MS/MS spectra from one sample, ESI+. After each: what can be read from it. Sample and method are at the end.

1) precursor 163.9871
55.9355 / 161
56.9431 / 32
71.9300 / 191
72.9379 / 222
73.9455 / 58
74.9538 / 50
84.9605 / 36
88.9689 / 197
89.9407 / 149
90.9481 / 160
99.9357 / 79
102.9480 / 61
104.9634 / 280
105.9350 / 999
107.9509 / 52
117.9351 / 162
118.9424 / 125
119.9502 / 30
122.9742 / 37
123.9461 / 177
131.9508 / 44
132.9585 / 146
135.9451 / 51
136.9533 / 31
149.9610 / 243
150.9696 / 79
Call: Likely inorganic or metal-containing ion. tR 4.4 min. CE 30.

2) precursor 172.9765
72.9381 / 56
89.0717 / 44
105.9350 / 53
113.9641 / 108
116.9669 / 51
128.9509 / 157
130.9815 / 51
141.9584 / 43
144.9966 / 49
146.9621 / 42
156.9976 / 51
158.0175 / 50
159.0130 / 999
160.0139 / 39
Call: Likely inorganic or metal-containing ion. tR 4.4 min. CE 30.

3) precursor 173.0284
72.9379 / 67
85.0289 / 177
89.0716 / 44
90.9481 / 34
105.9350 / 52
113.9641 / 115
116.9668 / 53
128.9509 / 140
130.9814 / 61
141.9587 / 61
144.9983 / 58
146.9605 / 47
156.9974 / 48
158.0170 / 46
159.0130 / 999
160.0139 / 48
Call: Likely inorganic or metal-containing ion. tR 4.3 min. CE 30.

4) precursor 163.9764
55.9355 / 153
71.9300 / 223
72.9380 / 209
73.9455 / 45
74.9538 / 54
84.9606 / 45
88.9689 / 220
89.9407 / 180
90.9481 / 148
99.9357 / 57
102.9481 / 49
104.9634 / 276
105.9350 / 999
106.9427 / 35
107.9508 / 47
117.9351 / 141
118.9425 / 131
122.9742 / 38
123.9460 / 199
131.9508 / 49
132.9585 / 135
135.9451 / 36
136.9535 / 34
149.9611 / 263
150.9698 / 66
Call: Likely inorganic or metal-containing ion. tR 4.3 min. CE 30.

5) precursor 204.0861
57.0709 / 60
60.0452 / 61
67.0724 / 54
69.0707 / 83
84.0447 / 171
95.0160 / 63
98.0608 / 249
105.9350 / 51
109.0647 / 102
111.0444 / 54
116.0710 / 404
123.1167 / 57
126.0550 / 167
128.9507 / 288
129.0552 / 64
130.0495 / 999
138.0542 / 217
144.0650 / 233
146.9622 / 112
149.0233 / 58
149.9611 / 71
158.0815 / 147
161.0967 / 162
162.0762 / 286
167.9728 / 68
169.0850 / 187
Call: Likely formula C8H13NO5 ([M+H]+, ion C8H14NO5+). Class: Carboxylic acids and derivatives. A better scan would help confirm this. tR 4.4 min. CE 30.
Peak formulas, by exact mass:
  162.0762 = C6H12NO4+ (loss of C2H2O)
  158.0815 = C7H12NO3+ (loss of CH2O2)
  130.0495 = C5H8NO3+ (loss of C3H6O2)
  129.0552 = C6H9O3+ (loss of C2H5NO2)
  126.0550 = C6H8NO2+ (loss of C2H6O3)
  116.0710 = C5H10NO2+ (loss of C3H4O3)
  111.0444 = C6H7O2+ (loss of C2H7NO3)
  109.0647 = C7H9O+ (loss of CH5NO4)
  98.0608 = C5H8NO+
  84.0447 = C4H6NO+
  69.0707 = C5H9+
  60.0452 = C2H6NO+
  57.0709 = C4H9+

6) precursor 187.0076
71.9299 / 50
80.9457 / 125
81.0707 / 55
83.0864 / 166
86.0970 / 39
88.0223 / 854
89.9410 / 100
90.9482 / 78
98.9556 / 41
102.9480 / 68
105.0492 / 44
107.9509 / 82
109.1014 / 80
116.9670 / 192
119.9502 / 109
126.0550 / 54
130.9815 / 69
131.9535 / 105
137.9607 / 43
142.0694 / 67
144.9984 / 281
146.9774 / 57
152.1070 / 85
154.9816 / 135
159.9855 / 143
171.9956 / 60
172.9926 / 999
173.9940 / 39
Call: Not annotated. The spectrum may be mixed. tR 4.4 min. CE 30.

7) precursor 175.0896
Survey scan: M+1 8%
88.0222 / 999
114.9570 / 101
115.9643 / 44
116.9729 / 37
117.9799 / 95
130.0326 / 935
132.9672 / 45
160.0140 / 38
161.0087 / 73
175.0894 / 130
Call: Likely formula C7H14N2OS ([M+H]+, ion C7H15N2OS+). tR 4.3 min. CE 30.
Possible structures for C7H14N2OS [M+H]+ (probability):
  N,N-dimethylmorpholine-4-carbothioamide, CN(C)C(=S)N1CCOCC1, p=0.37
  not listed, p=0.63
Peak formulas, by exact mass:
  175.0894 = precursor
  130.0326 = C5H8NOS+ (loss of C2H7N)
  88.0222 = C3H6NS+ (loss of C4H9NO)

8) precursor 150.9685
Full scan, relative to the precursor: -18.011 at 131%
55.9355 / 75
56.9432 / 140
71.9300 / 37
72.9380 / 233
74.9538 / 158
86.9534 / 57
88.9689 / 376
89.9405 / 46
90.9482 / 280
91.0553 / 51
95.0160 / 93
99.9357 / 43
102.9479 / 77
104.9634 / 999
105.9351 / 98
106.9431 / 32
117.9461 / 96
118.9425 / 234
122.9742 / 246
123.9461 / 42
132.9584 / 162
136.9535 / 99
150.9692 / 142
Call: Likely inorganic or metal-containing ion. tR 4.4 min. CE 30.

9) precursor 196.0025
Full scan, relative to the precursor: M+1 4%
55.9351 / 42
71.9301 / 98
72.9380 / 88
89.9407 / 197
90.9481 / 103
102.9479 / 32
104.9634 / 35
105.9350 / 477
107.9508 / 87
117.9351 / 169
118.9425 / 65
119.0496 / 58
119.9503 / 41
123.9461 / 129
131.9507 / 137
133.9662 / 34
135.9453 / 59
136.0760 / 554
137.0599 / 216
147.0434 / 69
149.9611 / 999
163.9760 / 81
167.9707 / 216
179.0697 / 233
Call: Likely inorganic or metal-containing ion. tR 4.4 min. CE 30.

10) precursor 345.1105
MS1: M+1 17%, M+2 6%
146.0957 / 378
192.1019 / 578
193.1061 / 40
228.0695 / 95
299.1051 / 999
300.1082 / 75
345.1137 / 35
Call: Tentative composition C14H21N2O6S+. The call may need more than this one scan. tR 4.4 min. CE 30.

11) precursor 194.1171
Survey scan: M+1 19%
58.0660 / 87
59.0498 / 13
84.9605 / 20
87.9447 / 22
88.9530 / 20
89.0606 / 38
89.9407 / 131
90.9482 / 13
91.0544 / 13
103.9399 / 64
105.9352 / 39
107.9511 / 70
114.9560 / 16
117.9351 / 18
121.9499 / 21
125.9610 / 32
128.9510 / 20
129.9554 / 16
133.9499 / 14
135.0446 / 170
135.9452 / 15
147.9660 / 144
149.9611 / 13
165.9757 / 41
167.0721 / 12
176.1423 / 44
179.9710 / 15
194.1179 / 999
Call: Tentative composition C11H16NO2+. tR 4.3 min. CE 30.

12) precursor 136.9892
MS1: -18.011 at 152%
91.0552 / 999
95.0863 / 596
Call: Likely inorganic or metal-containing ion. A better scan would help confirm this. tR 4.3 min. CE 30.

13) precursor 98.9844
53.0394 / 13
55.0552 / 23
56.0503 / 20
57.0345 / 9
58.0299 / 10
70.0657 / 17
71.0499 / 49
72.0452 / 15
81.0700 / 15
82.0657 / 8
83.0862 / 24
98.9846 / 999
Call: Not annotated. tR 4.3 min. CE 30.

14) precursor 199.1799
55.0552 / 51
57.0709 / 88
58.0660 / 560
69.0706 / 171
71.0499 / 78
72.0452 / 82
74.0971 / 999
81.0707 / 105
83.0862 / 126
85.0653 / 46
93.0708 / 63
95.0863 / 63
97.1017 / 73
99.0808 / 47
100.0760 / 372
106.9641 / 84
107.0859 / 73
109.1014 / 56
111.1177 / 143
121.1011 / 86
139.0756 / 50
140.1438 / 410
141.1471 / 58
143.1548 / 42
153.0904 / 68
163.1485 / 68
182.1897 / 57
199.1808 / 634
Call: Tentative composition C11H23N2O+. tR 4.4 min. CE 30.
Peak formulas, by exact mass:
  199.1808 = precursor
  143.1548 = C8H19N2+ (loss of C3H4O)
  140.1438 = C9H18N+ (loss of C2H5NO)
  121.1011 = C9H13+ (loss of C2H10N2O)
  111.1177 = C8H15+ (loss of C3H8N2O)
  109.1014 = C8H13+ (loss of C3H10N2O)
  107.0859 = C8H11+ (loss of C3H12N2O)
  100.0760 = C5H10NO+ (loss of C6H13N)
  99.0808 = C6H11O+
  97.1017 = C7H13+
  95.0863 = C7H11+
  93.0708 = C7H9+
  85.0653 = C5H9O+
  83.0862 = C6H11+
  81.0707 = C6H9+
  74.0971 = C4H12N+
  72.0452 = C3H6NO+
  71.0499 = C4H7O+
  69.0706 = C5H9+
  58.0660 = C3H8N+
  57.0709 = C4H9+
  55.0552 = C4H7+

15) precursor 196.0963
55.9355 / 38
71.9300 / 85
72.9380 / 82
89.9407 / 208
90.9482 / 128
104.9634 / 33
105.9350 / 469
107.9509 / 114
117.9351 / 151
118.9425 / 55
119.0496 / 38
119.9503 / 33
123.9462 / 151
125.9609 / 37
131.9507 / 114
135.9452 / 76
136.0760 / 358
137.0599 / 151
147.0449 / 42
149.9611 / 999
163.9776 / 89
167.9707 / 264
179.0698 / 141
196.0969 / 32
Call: Tentative composition C10H14NO3+. Much of the strong signal is not assigned to this ion. tR 4.4 min. CE 30.

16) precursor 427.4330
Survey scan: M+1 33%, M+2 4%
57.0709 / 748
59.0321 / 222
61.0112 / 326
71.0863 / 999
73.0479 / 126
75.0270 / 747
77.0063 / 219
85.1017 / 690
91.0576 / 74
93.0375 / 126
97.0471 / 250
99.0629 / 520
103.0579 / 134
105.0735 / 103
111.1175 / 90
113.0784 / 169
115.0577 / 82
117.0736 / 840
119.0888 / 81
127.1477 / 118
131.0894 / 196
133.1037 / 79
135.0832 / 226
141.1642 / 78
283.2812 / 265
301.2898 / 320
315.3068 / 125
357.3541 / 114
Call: By mass alone: 141.1642 C10H21+, 111.1175 C8H15+, 85.1017 C6H13+, 71.0863 C5H11+. tR 4.3 min. CE 30.

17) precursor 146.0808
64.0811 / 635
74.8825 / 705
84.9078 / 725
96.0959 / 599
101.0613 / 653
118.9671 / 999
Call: Tentative composition C6H12NO3+. Much of the strong signal is not assigned to this ion. tR 4.4 min. CE 30.

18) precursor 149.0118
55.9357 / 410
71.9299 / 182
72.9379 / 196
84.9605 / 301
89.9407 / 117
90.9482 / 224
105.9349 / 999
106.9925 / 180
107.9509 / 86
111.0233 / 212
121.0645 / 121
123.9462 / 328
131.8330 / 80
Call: Likely inorganic or metal-containing ion. tR 4.4 min. CE 30.

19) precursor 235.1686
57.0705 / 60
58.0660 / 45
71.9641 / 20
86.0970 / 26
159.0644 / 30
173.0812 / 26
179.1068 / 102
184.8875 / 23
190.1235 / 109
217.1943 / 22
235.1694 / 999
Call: Precursor loses C4H8 to 179.1068. By mass alone: 86.0970 C5H12N+, 57.0705 C4H9+. tR 4.4 min. CE 30.

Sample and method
Species: Homo sapiens
Acquired on: Agilent 6545 QTOF
Sample: genotype: control (empty vector); material: breast cancer cells; strain: MDA-MB-231; extract: 80% methanol; chromatography: Reversed phase; Agilent InfityLab Poroshell 120 SB-C18 (100 x 2.1mm, 2.7um)
Data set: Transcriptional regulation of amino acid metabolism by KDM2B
